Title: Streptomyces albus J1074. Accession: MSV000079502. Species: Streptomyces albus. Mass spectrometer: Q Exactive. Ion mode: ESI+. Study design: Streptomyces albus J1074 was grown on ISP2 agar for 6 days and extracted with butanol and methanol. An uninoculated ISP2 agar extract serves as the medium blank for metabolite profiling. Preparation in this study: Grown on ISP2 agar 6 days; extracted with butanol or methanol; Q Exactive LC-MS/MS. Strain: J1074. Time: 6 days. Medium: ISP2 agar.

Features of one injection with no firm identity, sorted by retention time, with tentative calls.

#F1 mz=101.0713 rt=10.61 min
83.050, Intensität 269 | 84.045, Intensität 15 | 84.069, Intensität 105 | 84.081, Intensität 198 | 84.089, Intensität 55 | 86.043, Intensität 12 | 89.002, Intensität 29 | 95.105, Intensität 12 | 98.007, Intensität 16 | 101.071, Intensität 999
Fragments with one fitting formula: 84.045 C4H6NO+.

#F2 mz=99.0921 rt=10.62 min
80.050, Intensität 22 | 81.070, Intensität 152 | 82.066, Intensität 999 C5H8N+ | 88.005, Intensität 117 | 97.010, Intensität 29 | 99.092, Intensität 216 C5H11N2+ (precursor)
Ion formula probably C5H11N2+. Estimated probability 0.67.

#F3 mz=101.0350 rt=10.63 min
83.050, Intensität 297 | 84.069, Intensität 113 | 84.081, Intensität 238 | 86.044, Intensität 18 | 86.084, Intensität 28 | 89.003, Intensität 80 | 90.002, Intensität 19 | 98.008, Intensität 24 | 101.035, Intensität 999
Unknown.

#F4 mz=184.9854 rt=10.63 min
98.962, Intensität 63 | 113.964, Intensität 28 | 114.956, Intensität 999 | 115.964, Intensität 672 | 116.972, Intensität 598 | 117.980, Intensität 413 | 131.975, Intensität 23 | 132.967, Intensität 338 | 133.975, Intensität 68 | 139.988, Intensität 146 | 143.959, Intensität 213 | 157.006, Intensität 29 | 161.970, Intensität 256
Likely inorganic or metal-containing ion. Estimated probability 0.80.

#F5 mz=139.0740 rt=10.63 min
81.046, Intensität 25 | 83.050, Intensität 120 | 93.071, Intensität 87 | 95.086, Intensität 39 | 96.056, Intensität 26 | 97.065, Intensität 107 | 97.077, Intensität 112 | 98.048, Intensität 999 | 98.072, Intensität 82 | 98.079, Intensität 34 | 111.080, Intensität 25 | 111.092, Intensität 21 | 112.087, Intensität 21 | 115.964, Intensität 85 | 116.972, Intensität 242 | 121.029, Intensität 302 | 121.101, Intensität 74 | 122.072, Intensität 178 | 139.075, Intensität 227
Neutral losses: C2H2O to 97.065. Fragments with one fitting formula: 122.072 C6H8N3+, 98.072 C4H8N3+, 97.077 C5H9N2+, 97.065 C6H9O+, 83.050 C5H7O+.

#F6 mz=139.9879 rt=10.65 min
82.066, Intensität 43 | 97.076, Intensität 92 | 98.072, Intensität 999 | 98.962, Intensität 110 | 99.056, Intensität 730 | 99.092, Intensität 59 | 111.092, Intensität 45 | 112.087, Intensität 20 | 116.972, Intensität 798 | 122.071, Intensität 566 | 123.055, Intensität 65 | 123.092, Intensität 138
No annotation.

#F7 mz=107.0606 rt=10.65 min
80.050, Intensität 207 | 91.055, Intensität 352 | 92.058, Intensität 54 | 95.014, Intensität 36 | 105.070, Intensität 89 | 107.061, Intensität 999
Ion formula probably C6H7N2+. May be an in-source fragment.

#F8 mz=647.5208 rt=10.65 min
81.070, Intensität 256 C6H9+ | 83.086, Intensität 70 C6H11+ | 85.065, Intensität 414 C5H9O+ | 85.101, Intensität 57 C6H13+ | 95.086, Intensität 368 C7H11+ | 97.102, Intensität 258 C7H13+ | 97.893, Intensität 64 | 109.102, Intensität 100 C8H13+ | 111.117, Intensität 93 C8H15+ | 123.117, Intensität 197 C9H15+ | 274.812, Intensität 55 | 358.136, Intensität 59 | 369.298, Intensität 429 C20H42NaO4+ | 383.315, Intensität 678 C21H44NaO4+ | 391.282, Intensität 126 C22H40NaO4+ | 397.330, Intensität 391 C22H46NaO4+ | 405.298, Intensität 349 C23H42NaO4+ | 523.474, Intensität 558 C33H63O4+ | 545.452, Intensität 113 | 647.523, Intensität 999 C38H72NaO6+ (precursor)
Ion formula probably C38H72NaO6+.
